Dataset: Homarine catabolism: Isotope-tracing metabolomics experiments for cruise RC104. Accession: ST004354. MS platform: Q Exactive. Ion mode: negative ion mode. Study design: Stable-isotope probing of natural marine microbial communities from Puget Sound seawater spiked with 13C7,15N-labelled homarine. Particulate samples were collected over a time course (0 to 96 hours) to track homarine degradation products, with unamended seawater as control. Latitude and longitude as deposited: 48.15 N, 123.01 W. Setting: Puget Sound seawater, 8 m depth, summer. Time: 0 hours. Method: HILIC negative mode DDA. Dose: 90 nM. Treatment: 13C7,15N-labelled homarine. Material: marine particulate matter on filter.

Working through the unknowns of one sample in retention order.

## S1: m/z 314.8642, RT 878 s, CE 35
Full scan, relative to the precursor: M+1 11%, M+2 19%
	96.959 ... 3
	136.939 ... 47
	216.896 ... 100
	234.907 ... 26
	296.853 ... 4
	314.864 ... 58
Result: Likely inorganic or metal-containing ion. Estimated probability 0.80.

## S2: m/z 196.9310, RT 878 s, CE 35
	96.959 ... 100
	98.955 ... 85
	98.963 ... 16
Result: Likely inorganic or metal-containing ion. Estimated probability 0.80. The spectrum may be mixed.

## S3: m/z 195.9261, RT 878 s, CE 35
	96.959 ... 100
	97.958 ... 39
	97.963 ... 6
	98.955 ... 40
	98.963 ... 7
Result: Likely inorganic or metal-containing ion. Estimated probability 0.80.

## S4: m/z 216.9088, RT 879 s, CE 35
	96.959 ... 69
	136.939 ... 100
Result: Likely inorganic or metal-containing ion. Estimated probability 0.80. The spectrum may be mixed.

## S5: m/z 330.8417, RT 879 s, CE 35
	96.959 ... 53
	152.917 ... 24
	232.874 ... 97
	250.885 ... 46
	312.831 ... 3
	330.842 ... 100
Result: Likely inorganic or metal-containing ion. Estimated probability 0.80.

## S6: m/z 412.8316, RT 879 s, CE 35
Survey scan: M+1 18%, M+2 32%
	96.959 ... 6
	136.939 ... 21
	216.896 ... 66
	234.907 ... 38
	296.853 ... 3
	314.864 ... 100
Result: Likely inorganic or metal-containing ion. Estimated probability 0.80.

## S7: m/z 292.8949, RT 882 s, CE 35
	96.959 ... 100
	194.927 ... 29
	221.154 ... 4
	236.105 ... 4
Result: Likely inorganic or metal-containing ion. Estimated probability 0.80.

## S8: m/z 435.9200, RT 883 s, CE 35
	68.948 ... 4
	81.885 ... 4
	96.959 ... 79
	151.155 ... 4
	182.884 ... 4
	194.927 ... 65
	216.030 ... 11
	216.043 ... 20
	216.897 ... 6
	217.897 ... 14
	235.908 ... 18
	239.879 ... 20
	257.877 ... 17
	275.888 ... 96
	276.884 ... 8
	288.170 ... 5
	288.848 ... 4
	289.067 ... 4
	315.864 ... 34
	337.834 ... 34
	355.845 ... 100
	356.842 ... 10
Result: Likely inorganic or metal-containing ion. Estimated probability 0.80.

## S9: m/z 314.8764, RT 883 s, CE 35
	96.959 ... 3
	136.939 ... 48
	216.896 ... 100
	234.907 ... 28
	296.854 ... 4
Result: Likely inorganic or metal-containing ion. Estimated probability 0.80. The spectrum may be mixed.

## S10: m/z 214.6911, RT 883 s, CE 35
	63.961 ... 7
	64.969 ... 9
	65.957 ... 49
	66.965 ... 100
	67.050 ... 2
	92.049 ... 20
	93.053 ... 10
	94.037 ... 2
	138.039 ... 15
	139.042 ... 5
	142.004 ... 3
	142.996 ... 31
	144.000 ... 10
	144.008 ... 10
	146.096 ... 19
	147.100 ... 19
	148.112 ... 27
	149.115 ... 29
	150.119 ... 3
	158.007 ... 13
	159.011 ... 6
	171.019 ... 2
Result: Likely inorganic or metal-containing ion. Estimated probability 0.80.

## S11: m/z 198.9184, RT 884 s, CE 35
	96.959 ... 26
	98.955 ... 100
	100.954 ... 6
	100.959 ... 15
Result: Likely inorganic or metal-containing ion. Estimated probability 0.80.

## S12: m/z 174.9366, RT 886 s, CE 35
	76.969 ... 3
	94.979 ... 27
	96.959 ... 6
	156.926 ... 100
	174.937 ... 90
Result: Likely inorganic or metal-containing ion. Estimated probability 0.80.

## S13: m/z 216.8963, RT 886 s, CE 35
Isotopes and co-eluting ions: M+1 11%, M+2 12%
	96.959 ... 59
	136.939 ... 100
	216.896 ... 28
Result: Likely inorganic or metal-containing ion. Estimated probability 0.80.

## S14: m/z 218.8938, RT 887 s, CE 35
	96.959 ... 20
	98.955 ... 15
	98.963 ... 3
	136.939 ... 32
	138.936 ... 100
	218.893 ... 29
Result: Likely inorganic or metal-containing ion. Estimated probability 0.80.

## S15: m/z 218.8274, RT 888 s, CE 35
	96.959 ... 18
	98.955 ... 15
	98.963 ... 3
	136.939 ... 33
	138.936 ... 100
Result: Likely inorganic or metal-containing ion. Estimated probability 0.65. The spectrum may be mixed.
